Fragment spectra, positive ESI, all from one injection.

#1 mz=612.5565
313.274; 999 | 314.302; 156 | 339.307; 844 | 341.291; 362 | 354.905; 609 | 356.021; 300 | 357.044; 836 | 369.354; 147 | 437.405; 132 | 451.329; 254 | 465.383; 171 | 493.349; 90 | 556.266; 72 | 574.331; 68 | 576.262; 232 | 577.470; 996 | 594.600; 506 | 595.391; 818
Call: Best ion formula, uncertain: C37H74NO5+. Much of the strong signal is not assigned to this ion. tR 1.9 min.

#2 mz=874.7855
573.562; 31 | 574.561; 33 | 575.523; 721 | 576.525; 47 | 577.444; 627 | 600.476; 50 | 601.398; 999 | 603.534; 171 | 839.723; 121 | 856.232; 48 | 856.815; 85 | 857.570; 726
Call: Best ion formula, uncertain: C55H104NO6+. Much of the strong signal is not assigned to this ion. tR 5.3 min.

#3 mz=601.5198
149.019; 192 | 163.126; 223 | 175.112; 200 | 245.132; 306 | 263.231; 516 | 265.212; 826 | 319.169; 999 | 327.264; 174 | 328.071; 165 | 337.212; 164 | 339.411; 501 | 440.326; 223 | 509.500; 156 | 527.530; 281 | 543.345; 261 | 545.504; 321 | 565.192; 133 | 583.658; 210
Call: Best ion formula, uncertain: C39H69O4+. Much of the strong signal is not assigned to this ion. tR 1.8 min.

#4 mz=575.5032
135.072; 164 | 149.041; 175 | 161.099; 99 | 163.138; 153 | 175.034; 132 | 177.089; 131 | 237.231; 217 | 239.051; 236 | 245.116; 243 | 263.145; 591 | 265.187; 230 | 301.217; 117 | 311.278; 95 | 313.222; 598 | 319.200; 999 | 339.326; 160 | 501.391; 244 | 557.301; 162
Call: Best ion formula, uncertain: C37H67O4+. Much of the strong signal is not assigned to this ion. tR 4.2 min.

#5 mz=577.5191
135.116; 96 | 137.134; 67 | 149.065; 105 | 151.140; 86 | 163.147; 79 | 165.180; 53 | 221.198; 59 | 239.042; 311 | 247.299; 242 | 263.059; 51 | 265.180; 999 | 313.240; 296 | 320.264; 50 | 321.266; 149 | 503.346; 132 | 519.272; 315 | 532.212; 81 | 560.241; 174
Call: Best ion formula, uncertain: C37H69O4+. tR 4.1 min.

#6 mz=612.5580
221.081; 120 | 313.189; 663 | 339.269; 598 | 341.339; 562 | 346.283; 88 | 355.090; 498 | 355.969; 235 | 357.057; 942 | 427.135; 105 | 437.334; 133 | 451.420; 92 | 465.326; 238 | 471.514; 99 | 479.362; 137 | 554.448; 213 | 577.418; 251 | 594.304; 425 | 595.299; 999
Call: Best ion formula, uncertain: C37H74NO5+. A better scan would help confirm this. Much of the strong signal is not assigned to this ion. tR 5.5 min.

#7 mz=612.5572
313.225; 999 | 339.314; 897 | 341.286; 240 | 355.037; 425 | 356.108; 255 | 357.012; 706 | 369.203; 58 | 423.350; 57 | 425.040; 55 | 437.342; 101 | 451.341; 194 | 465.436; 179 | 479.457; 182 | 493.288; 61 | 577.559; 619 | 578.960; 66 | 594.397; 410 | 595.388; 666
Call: Best ion formula, uncertain: C37H74NO5+. Much of the strong signal is not assigned to this ion. tR 0.8 min.

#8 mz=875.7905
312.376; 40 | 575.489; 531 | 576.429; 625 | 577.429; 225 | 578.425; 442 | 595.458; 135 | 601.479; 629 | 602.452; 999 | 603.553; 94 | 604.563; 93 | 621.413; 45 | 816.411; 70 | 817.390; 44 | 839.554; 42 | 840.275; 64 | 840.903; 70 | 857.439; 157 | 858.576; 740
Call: Best ion formula, uncertain: C55H104NO6+. What was isolated is the M+1 isotope of that ion. tR 5.8 min.

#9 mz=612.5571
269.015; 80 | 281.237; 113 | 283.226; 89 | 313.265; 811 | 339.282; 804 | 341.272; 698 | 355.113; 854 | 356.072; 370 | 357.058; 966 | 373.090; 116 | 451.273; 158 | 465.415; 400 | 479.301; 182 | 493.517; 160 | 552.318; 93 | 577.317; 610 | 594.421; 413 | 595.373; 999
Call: Best ion formula, uncertain: C37H74NO5+. Much of the strong signal is not assigned to this ion. tR 6.7 min.

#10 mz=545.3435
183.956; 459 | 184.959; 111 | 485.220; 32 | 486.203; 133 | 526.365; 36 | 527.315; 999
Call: Best ion formula, uncertain: C28H51NO7P+. What was isolated is the M+1 isotope of that ion. Confidence 0.56. tR 3.8 min.

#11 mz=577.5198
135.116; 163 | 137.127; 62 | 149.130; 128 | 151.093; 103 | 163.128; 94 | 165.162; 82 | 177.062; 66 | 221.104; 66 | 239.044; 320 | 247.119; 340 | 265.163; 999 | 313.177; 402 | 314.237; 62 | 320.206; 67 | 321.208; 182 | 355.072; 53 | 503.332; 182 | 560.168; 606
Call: Best ion formula, uncertain: C37H69O4+. Much of the strong signal is not assigned to this ion. tR 1.8 min.

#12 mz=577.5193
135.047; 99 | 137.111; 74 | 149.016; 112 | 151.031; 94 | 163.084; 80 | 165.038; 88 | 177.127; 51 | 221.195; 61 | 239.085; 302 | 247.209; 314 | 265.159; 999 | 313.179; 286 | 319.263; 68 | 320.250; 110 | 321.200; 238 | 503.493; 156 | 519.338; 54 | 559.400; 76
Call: Best ion formula, uncertain: C37H69O4+. tR 5.3 min.

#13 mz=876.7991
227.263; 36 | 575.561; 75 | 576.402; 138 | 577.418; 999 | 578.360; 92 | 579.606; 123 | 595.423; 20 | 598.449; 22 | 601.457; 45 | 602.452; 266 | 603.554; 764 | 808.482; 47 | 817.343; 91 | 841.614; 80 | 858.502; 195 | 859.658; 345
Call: Best ion formula, uncertain: C55H106NO6+. A better scan would help confirm this. Much of the strong signal is not assigned to this ion. tR 5.9 min.

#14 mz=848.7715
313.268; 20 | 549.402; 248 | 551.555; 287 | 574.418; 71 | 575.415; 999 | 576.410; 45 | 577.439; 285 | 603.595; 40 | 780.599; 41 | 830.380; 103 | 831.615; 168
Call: Best ion formula, uncertain: C53H102NO6+. A better scan would help confirm this. Much of the strong signal is not assigned to this ion. tR 6.1 min.

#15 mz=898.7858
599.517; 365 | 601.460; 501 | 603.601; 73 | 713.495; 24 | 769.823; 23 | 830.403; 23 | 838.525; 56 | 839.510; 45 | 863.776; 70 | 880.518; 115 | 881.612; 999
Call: Best ion formula, uncertain: C57H104NO6+. Much of the strong signal is not assigned to this ion. tR 5.7 min.

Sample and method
Source: Mus musculus
MS platform: LTQ-FT Thermo Scientific
Preparation in this study: Lipid droplets isolated from mouse liver, lipids extracted, diluted 1:50 for TG and 1:3 for phospholipids; reverse-phase C18 UHPLC (Hypersil GOLD) with positive ESI on LTQ-FT Ultra.
This injection: treatment: fasted, normal chow diet; genotype: wild type; material: hepatocyte lipid droplets; method: phospholipid positive mode LC-MS, FT-ICR
Project: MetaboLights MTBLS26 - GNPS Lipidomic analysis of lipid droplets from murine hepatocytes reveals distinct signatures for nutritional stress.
Keywords: murine
